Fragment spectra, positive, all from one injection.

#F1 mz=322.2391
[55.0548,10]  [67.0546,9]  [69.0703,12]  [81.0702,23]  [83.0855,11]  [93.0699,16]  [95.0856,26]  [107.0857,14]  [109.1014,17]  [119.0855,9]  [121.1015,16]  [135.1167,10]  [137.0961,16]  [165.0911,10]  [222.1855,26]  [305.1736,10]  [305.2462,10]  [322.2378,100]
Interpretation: Best ion formula, uncertain: C19H32NO3+. RT 4.2 min.
Peak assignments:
  55.0548 C4H7+
  67.0546 C5H7+
  69.0703 C5H9+
  81.0702 C6H9+
  83.0855 C6H11+
  93.0699 C7H9+
  95.0856 C7H11+
  107.0857 C8H11+
  109.1014 C8H13+
  119.0855 C9H11+
  135.1167 C10H15+
  137.0961 C9H13O+
  165.0911 C10H13O2+
  222.1855 C14H24NO+
  322.2378 C19H32NO3+ (precursor)

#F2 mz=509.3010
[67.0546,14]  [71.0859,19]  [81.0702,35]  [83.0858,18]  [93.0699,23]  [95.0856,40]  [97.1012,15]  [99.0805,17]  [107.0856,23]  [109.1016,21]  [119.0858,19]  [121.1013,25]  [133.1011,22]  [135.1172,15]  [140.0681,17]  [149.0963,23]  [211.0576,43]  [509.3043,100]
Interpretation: Best ion formula, uncertain: C30H46KO4+. RT 5.1 min.
Peak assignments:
  67.0546 C5H7+
  71.0859 C5H11+
  81.0702 C6H9+
  83.0858 C6H11+
  93.0699 C7H9+
  95.0856 C7H11+
  97.1012 C7H13+
  99.0805 C6H11O+
  107.0856 C8H11+
  109.1016 C8H13+
  119.0858 C9H11+
  135.1172 C10H15+
  149.0963 C10H13O+
  509.3043 C30H46KO4+ (precursor)

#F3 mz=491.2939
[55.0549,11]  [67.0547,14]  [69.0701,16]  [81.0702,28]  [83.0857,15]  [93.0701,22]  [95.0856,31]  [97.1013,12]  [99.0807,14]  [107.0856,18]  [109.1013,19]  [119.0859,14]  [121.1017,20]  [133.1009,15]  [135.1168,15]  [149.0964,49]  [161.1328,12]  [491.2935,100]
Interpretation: Low-mass fragments fit 161.1328 C12H17+, 135.1168 C10H15+, 119.0859 C9H11+, 109.1013 C8H13+, 107.0856 C8H11+, 97.1013 C7H13+, 95.0856 C7H11+, 93.0701 C7H9+, 83.0857 C6H11+, 81.0702 C6H9+, 69.0701 C5H9+, 67.0547 C5H7+, 55.0549 C4H7+. Tentative formulas, best first: C27H43N2O4S+ (score 0.27, explains 100%); C35H39O2+ (score 0.15, explains 100%). RT 5.1 min.

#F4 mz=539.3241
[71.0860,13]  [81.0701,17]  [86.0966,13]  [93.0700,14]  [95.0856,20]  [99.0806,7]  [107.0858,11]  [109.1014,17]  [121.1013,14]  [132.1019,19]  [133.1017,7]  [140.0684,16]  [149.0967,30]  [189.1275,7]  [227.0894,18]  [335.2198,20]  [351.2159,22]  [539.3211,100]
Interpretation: Low-mass fragments fit 149.0967 C10H13O+, 109.1014 C8H13+, 107.0858 C8H11+, 95.0856 C7H11+, 93.0700 C7H9+, 86.0966 C5H12N+, 81.0701 C6H9+, 71.0860 C5H11+. Possible markers: 86.0966 (leucine or isoleucine immonium). Tentative formulas, best first: C30H43N4O5+ (score 0.13, explains 100%). RT 4.3 min.

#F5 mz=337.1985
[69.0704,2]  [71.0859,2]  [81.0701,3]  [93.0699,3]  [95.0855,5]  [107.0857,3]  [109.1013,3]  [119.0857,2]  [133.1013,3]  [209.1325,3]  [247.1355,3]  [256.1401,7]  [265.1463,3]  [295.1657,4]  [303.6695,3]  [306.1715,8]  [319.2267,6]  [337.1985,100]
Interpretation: Low-mass fragments fit 119.0857 C9H11+, 109.1013 C8H13+, 107.0857 C8H11+, 95.0855 C7H11+, 93.0699 C7H9+, 81.0701 C6H9+, 71.0859 C5H11+, 69.0704 C5H9+. RT 4.3 min.

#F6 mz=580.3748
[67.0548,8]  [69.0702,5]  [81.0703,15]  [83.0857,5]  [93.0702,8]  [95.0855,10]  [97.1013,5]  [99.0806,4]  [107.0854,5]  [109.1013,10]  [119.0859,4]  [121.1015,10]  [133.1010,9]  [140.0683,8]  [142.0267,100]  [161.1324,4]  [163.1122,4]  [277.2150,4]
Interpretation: Low-mass fragments fit 109.1013 C8H13+, 97.1013 C7H13+, 95.0855 C7H11+, 93.0702 C7H9+, 81.0703 C6H9+, 69.0702 C5H9+, 67.0548 C5H7+. RT 4.5 min.

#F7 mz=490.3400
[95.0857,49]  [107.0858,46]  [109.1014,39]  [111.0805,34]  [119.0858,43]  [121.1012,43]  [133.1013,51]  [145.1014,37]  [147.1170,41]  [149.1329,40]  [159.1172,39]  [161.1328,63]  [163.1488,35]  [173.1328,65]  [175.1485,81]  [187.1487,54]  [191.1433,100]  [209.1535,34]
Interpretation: Low-mass fragments fit 173.1328 C13H17+, 163.1488 C12H19+, 161.1328 C12H17+, 159.1172 C12H15+, 149.1329 C11H17+, 147.1170 C11H15+, 145.1014 C11H13+, 119.0858 C9H11+, 109.1014 C8H13+, 107.0858 C8H11+, 95.0857 C7H11+. Tentative formulas, best first: C25H48NO8+ (score 0.08, explains 96%). RT 4.3 min.

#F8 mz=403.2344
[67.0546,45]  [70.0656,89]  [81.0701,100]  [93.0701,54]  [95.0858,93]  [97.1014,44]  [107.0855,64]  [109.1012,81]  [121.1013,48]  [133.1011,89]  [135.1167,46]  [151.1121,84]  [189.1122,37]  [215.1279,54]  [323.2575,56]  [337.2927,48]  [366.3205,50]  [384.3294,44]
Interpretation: Low-mass fragments fit 135.1167 C10H15+, 109.1012 C8H13+, 107.0855 C8H11+, 97.1014 C7H13+, 95.0858 C7H11+, 93.0701 C7H9+, 81.0701 C6H9+, 70.0656 C4H8N+, 67.0546 C5H7+. Possible markers: 70.0656 (proline immonium). RT 4.1 min.

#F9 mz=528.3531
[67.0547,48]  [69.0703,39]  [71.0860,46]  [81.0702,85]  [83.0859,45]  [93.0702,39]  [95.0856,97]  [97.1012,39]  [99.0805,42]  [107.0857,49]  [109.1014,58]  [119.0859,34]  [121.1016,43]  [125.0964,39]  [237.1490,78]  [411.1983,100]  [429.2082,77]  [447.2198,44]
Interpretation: Low-mass fragments fit 119.0859 C9H11+, 109.1014 C8H13+, 107.0857 C8H11+, 97.1012 C7H13+, 95.0856 C7H11+, 93.0702 C7H9+, 83.0859 C6H11+, 81.0702 C6H9+, 71.0860 C5H11+, 69.0703 C5H9+, 67.0547 C5H7+. RT 4.9 min.

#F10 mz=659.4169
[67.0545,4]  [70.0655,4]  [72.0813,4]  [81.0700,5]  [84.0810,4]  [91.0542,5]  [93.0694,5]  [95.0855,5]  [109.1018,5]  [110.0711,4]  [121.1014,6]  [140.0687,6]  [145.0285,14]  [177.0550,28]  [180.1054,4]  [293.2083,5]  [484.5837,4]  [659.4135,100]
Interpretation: Low-mass fragments fit 110.0711 C5H8N3+, 109.1018 C8H13+, 95.0855 C7H11+, 93.0694 C7H9+, 91.0542 C7H7+, 84.0810 C5H10N+, 81.0700 C6H9+, 72.0813 C4H10N+, 70.0655 C4H8N+, 67.0545 C5H7+. Possible markers: 91.0542 (benzyl or tropylium). RT 4.1 min.

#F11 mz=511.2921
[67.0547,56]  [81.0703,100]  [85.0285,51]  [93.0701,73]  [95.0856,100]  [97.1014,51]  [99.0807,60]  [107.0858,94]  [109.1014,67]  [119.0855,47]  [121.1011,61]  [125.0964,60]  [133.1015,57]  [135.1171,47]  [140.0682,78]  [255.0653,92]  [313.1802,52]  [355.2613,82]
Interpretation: Low-mass fragments fit 135.1171 C10H15+, 119.0855 C9H11+, 109.1014 C8H13+, 107.0858 C8H11+, 97.1014 C7H13+, 95.0856 C7H11+, 93.0701 C7H9+, 85.0285 C4H5O2+, 81.0703 C6H9+, 67.0547 C5H7+. RT 4.3 min.

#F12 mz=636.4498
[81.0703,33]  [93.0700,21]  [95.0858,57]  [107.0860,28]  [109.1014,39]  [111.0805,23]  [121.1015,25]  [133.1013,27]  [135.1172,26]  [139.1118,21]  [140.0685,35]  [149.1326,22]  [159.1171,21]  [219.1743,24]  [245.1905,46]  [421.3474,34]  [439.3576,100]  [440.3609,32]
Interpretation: Best ion formula, uncertain: C36H62NO8+. RT 4.9 min.
Peak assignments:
  81.0703 C6H9+
  93.0700 C7H9+
  95.0858 C7H11+
  107.0860 C8H11+
  109.1014 C8H13+
  111.0805 C7H11O+
  135.1172 C10H15+
  139.1118 C9H15O+
  149.1326 C11H17+
  159.1171 C12H15+
  219.1743 C15H23O+
  245.1905 C17H25O+
  439.3576 C30H47O2+

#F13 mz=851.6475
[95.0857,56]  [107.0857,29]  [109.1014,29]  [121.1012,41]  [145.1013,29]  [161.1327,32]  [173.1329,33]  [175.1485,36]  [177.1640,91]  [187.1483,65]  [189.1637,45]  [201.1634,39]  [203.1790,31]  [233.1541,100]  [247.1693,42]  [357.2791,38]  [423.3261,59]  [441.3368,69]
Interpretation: Low-mass fragments fit 173.1329 C13H17+, 161.1327 C12H17+, 145.1013 C11H13+, 109.1014 C8H13+, 107.0857 C8H11+, 95.0857 C7H11+. RT 5.0 min.

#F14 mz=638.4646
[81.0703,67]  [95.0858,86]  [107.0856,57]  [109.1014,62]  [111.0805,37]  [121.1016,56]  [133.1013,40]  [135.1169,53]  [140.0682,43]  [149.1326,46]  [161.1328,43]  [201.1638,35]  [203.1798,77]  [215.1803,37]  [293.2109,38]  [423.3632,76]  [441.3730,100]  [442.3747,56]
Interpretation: Low-mass fragments fit 161.1328 C12H17+, 149.1326 C11H17+, 135.1169 C10H15+, 109.1014 C8H13+, 107.0856 C8H11+, 95.0858 C7H11+, 81.0703 C6H9+. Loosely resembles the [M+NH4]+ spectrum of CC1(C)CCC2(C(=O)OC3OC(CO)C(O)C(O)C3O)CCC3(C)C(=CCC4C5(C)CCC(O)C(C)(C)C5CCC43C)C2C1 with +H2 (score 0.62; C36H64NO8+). RT 4.8 min.

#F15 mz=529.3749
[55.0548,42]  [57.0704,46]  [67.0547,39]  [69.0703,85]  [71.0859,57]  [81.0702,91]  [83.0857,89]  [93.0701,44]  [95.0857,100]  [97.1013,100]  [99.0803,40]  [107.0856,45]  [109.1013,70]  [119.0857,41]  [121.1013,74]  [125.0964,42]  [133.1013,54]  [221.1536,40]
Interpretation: Low-mass fragments fit 119.0857 C9H11+, 109.1013 C8H13+, 107.0856 C8H11+, 97.1013 C7H13+, 95.0857 C7H11+, 93.0701 C7H9+, 83.0857 C6H11+, 81.0702 C6H9+, 71.0859 C5H11+, 69.0703 C5H9+, 67.0547 C5H7+, 57.0704 C4H9+, 55.0548 C4H7+. Tentative formulas, best first: C29H53O8+ (score 0.47, explains 100%). RT 5.1 min.

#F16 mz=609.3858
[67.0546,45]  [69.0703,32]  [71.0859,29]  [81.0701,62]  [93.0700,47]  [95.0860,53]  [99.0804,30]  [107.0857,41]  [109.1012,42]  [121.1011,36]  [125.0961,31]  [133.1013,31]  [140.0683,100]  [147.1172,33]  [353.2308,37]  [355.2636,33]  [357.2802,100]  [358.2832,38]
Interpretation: Low-mass fragments fit 147.1172 C11H15+, 109.1012 C8H13+, 107.0857 C8H11+, 95.0860 C7H11+, 93.0700 C7H9+, 81.0701 C6H9+, 71.0859 C5H11+, 69.0703 C5H9+, 67.0546 C5H7+. RT 4.9 min.

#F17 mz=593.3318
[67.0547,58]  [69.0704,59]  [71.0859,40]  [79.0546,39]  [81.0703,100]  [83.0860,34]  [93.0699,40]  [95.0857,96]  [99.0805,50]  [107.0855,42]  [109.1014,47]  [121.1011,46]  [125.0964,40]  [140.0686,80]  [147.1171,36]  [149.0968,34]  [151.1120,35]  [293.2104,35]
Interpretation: Low-mass fragments fit 149.0968 C10H13O+, 147.1171 C11H15+, 109.1014 C8H13+, 107.0855 C8H11+, 95.0857 C7H11+, 93.0699 C7H9+, 83.0860 C6H11+, 81.0703 C6H9+, 79.0546 C6H7+, 71.0859 C5H11+, 69.0704 C5H9+, 67.0547 C5H7+. RT 4.9 min.

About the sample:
Source: Mus musculus
MS platform: Q Exactive
Strain: C57BL/6N
Material: feces
Method: C18 UHPLC, Q Exactive, positive mode
Project: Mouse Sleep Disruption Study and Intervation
